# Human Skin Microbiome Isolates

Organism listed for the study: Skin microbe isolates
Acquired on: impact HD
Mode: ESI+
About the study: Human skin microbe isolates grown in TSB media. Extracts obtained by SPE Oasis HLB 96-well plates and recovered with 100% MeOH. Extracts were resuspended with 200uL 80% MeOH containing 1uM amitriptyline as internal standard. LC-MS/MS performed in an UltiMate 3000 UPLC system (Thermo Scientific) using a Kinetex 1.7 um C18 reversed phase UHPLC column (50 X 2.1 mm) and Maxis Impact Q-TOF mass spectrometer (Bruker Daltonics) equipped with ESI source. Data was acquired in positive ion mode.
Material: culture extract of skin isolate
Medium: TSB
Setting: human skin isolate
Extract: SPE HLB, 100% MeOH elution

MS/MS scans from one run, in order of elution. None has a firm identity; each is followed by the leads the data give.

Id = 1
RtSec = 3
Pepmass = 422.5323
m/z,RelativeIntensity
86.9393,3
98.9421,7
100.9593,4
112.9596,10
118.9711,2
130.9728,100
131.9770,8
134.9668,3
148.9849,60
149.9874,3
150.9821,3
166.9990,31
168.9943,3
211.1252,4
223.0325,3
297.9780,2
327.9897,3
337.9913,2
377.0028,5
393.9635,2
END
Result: Reads as inorganic or metal-containing ion. Confidence 0.80.

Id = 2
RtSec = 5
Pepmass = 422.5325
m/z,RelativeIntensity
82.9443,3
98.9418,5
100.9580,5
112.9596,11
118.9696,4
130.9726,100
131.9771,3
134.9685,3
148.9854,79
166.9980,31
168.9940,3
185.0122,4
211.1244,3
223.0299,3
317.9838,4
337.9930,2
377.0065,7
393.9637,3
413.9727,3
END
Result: Reads as inorganic or metal-containing ion. Confidence 0.80.

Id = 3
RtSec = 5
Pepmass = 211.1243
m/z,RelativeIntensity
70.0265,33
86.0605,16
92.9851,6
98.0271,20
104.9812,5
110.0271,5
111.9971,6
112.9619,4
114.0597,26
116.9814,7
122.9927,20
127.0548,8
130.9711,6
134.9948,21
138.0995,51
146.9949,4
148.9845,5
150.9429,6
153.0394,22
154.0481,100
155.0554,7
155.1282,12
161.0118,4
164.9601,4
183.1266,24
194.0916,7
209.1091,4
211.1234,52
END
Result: Fragments with one fitting formula: 127.0548 C10H7+.

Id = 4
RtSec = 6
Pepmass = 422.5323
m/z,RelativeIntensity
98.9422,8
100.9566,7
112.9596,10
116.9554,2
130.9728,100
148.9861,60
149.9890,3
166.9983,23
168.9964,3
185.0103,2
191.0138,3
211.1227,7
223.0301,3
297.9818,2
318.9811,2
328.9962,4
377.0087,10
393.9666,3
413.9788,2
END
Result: Reads as inorganic or metal-containing ion. Confidence 0.80.

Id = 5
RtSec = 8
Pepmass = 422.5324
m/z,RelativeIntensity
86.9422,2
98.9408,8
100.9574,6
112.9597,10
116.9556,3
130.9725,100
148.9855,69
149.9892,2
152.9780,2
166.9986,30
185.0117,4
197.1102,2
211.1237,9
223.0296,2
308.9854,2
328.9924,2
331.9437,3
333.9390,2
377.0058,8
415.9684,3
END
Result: Reads as inorganic or metal-containing ion. Confidence 0.80.

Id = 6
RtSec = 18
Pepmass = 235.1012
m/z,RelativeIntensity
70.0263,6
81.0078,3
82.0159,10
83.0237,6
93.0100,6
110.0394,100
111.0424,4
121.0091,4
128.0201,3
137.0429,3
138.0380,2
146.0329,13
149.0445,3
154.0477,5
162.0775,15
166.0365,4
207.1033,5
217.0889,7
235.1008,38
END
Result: Unknown.

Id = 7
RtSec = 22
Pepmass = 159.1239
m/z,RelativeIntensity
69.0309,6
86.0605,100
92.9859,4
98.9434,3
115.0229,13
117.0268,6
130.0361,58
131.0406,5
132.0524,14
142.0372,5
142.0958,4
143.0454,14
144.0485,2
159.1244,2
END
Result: Fragments with one fitting formula: 86.0605 C4H8NO+.

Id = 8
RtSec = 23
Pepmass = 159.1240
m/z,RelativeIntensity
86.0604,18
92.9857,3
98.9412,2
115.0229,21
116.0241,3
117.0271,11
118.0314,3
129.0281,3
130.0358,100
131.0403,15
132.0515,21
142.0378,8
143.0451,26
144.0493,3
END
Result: Fragments with one fitting formula: 86.0604 C4H8NO+.
